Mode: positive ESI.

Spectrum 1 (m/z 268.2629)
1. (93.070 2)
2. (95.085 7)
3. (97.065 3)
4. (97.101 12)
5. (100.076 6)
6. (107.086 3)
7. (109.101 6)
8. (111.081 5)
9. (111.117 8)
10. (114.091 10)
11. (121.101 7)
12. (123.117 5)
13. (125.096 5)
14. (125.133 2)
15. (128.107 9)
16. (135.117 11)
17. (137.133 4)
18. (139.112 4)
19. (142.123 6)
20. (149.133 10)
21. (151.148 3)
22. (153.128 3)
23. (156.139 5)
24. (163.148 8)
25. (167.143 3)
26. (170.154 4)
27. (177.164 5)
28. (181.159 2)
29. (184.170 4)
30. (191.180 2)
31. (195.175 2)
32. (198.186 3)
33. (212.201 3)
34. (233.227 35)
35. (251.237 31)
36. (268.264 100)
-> A weak lead: FA 17:1 amide, C17H33NO, [M+H]+. RT = 1361 s.
Annotated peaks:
- 268.264: precursor
- 251.237: C17H31O+ (NH3 lost)
- 233.227: C17H29+ (H2O + NH3 lost)
- 212.201: C13H26NO+ (C4H8 lost)
- 198.186: C12H24NO+ (C5H10 lost)
- 195.175: C13H23O+ (C4H11N lost)
- 191.180: C14H23+ (C3H11NO lost)
- 184.170: C11H22NO+ (C6H12 lost)
- 181.159: C12H21O+ (C5H13N lost)
- 170.154: C10H20NO+ (C7H14 lost)
- 167.143: C11H19O+
- 156.139: C9H18NO+
- 153.128: C10H17O+
- 151.148: C11H19+
- 142.123: C8H16NO+
- 139.112: C9H15O+
- 137.133: C10H17+
- 135.117: C10H15+
- 128.107: C7H14NO+
- 125.133: C9H17+
- 125.096: C8H13O+
- 123.117: C9H15+
- 121.101: C9H13+
- 114.091: C6H12NO+
- 111.117: C8H15+
- 111.081: C7H11O+
- 109.101: C8H13+
- 107.086: C8H11+
- 100.076: C5H10NO+
- 97.101: C7H13+
- 97.065: C6H9O+
- 95.085: C7H11+
- 93.070: C7H9+

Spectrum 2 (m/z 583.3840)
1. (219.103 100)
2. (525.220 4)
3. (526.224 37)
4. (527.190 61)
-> Tentatively CC(C)(C)c1cc(Cn2c(=O)[nH]c(=O)n(Cc3cc(C(C)(C)C)c(O)c(C(C)(C)C)c3)c2=O)cc(C(C)(C)C)c1O (C33H47N3O5, [M+NH4]+). Class: Benzene and substituted derivatives. This ion alone may not settle the call. RT = 1362 s.
Annotated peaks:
- 219.103: C13H15O3+

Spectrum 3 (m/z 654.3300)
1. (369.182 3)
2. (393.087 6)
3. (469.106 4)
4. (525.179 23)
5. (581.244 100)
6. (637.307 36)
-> Best ion formula, uncertain: C33H54NO8P2+. RT = 1361 s.
Annotated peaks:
- 637.307: C33H51O8P2+ (NH3 lost)
- 581.244: C29H43O8P2+ (C4H11N lost)
- 525.179: C25H35O8P2+
- 393.087: C15H23O8P2+
Structure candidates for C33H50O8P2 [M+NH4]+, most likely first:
- CC(C)(C)c1ccc(OP2(=O)OCC3(CO2)COP(=O)(Oc2ccc(C(C)(C)C)cc2C(C)(C)C)OC3)c(C(C)(C)C)c1 (33%)
- not listed (67%)

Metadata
Source: Homo sapiens
Instrument: LTQ Orbitrap Velos
Study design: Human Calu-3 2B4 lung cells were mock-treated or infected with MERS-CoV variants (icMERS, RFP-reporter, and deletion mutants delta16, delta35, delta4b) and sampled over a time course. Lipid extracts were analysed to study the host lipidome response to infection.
This injection: time: 24 hours; material: Calu-3 2B4 cells; method: lipidomics, positive mode; treatment: MERS-CoV delta35 mutant infection
Dataset: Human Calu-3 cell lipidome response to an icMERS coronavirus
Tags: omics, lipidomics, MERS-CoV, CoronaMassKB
